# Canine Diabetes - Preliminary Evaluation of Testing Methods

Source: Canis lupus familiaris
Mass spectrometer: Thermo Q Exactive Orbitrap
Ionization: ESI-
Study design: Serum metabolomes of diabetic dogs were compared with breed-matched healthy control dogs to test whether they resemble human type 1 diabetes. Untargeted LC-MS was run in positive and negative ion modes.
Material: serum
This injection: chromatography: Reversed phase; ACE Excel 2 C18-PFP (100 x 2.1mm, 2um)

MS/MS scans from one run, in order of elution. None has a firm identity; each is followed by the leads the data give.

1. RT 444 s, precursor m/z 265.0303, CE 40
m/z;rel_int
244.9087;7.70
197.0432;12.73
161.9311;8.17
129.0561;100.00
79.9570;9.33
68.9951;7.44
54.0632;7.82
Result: Candidate ion formulas, none certain: C9H14O5PS-, score 0.10.

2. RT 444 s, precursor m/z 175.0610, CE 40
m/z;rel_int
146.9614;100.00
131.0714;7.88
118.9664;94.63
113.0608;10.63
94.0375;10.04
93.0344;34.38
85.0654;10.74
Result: Ion formula C7H11O5-; adduct and structure open. Much of the strong signal is not assigned to this ion. The spectrum may be mixed.

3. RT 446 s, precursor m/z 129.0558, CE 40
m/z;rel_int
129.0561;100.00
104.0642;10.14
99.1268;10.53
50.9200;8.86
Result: Ion formula C6H9O3-; adduct and structure open.

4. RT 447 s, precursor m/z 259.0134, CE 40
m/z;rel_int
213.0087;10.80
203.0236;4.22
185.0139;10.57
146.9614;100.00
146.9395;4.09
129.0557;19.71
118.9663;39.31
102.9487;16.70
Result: Reads as inorganic or metal-containing ion. Confidence 0.80.

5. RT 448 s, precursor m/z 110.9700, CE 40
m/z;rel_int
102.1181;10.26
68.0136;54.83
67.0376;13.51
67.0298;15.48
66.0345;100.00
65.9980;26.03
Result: Unknown.

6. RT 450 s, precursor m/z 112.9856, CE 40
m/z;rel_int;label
68.9952;100.00;CF3- (CO2 lost)
Result: [M-H]- of C2HF3O2, probably Trifluoroacetic acid, O=C(O)C(F)(F)F. Class: Carboxylic acids and derivatives. Confidence 0.81.
Chance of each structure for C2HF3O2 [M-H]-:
- Trifluoroacetic acid, O=C(O)C(F)(F)F: 0.81
- something else: 0.19

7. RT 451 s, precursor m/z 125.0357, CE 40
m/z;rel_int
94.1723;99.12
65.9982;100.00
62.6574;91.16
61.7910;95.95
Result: Ion formula C5H5N2O2-; adduct and structure open. This scan alone may not settle the call. Much of the strong signal is not assigned to this ion.

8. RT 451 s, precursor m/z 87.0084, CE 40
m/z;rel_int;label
87.0082;100.00;C3H3O3- precursor
62.3000;4.32;
59.0134;6.72;C2H3O2- (CO lost)
Result: Ion formula C3H3O3-; adduct and structure open. May be an in-source fragment. Confidence 0.97.

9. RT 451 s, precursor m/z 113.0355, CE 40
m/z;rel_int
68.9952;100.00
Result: Tentative composition C4H5N2O2-. This scan alone may not settle the call. Much of the strong signal is not assigned to this ion. The spectrum may be mixed.

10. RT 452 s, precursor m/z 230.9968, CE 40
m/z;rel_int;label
230.9970;35.50;C8H7O6S- precursor
184.9507;7.48;
156.9557;5.88;
151.0401;100.00;C8H7O3- (SO3 lost)
140.9607;4.82;
107.0501;64.16;C7H7O-
95.9520;5.87;
Result: [M-H]- of C8H8O6S; a weak lead is 2-[4-(sulfooxy)phenyl]acetic acid, O=C(O)Cc1ccc(OS(=O)(=O)O)cc1 or something close to it. Confidence 0.52.
Chance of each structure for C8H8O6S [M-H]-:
- 2-[4-(sulfooxy)phenyl]acetic acid, O=C(O)Cc1ccc(OS(=O)(=O)O)cc1: 0.41
- 2-Hydroxyphenylacetic acid sulfate, O=C(O)Cc1ccccc1OS(=O)(=O)O: 0.03
- something else: 0.56

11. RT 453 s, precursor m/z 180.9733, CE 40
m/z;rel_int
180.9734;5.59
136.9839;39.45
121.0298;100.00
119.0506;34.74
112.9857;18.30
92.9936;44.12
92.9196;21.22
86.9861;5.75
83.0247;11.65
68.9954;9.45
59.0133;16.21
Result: Tentative composition C3HF3NaO4-. This ion alone may not settle the call. Much of the strong signal is not assigned to this ion. The spectrum may be mixed.

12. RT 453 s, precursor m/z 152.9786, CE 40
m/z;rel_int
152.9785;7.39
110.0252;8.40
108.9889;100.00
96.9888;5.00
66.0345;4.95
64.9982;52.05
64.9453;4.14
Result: Reads as inorganic or metal-containing ion. Confidence 0.80.

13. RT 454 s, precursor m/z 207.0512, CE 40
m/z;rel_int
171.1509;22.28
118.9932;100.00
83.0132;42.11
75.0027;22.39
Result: Tentative composition C7H11O7-. Much of the strong signal is not assigned to this ion.

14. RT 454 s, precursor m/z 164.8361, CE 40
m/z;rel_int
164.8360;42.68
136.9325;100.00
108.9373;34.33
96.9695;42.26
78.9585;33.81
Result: Reads as inorganic or metal-containing ion. Confidence 0.80. The spectrum may be mixed.

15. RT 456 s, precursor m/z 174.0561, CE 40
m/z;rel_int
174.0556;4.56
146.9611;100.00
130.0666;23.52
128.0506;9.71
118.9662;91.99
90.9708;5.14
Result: Ion formula C10H8NO2-; adduct and structure open. Much of the strong signal is not assigned to this ion.

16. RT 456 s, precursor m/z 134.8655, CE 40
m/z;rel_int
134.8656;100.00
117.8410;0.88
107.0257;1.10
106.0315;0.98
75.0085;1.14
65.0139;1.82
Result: Reads as inorganic or metal-containing ion. This scan alone may not settle the call. Confidence 0.78.

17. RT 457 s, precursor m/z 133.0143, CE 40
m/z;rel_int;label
133.0147;11.96;C4H5O5- precursor
115.0039;4.85;C4H3O4- (H2O lost)
89.0240;24.62;C3H5O3- (CO2 lost)
87.0083;25.51;C3H3O3- (CH2O2 lost)
71.0134;84.76;C3H3O2- (CH2O3 lost)
61.0095;100.00;
59.0130;4.14;C2H3O2- (C2H2O3 lost)
Result: Ion formula C4H5O5-; adduct and structure open. Confidence 1.00. The spectrum may be mixed.

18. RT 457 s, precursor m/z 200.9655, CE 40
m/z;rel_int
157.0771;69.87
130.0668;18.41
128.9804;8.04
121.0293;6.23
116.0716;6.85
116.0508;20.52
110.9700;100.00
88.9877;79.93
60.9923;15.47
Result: Reads as inorganic or metal-containing ion. This scan alone may not settle the call. Confidence 0.78.

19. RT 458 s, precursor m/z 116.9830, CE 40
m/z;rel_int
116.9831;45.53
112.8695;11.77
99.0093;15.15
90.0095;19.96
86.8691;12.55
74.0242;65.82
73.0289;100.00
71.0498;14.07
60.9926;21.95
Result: Tentative composition C3HO5-. Much of the strong signal is not assigned to this ion.

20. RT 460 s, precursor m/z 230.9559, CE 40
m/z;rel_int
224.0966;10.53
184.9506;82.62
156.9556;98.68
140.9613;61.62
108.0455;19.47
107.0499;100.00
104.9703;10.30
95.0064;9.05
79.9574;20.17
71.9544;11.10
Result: Reads as inorganic or metal-containing ion. Confidence 0.80. The spectrum may be mixed.

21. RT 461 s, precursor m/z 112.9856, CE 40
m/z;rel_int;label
68.9952;100.00;CF3- (CO2 lost)
Result: [M-H]- of C2HF3O2, probably Trifluoroacetic acid, O=C(O)C(F)(F)F. Class: Carboxylic acids and derivatives. Confidence 0.81.
Chance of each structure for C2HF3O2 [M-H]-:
- Trifluoroacetic acid, O=C(O)C(F)(F)F: 0.81
- something else: 0.19

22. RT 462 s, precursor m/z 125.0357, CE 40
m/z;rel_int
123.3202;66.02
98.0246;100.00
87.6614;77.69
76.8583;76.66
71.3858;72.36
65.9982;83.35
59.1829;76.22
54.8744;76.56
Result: Likely formula C5H6N2O2 ([M-H]-, ion C5H5N2O2-). Much of the strong signal is not assigned to this ion.

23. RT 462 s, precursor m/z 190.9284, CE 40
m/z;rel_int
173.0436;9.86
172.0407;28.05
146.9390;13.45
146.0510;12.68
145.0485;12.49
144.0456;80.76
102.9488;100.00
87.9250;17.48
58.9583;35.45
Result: Reads as inorganic or metal-containing ion. This scan alone may not settle the call. Confidence 0.78.

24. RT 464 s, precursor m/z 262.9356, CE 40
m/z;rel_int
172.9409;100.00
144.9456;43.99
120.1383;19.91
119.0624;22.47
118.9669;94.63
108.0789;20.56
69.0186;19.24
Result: Reads as inorganic or metal-containing ion. Confidence 0.80.

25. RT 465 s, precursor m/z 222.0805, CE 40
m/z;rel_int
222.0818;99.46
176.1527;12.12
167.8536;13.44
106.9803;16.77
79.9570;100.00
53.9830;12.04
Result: No annotation.
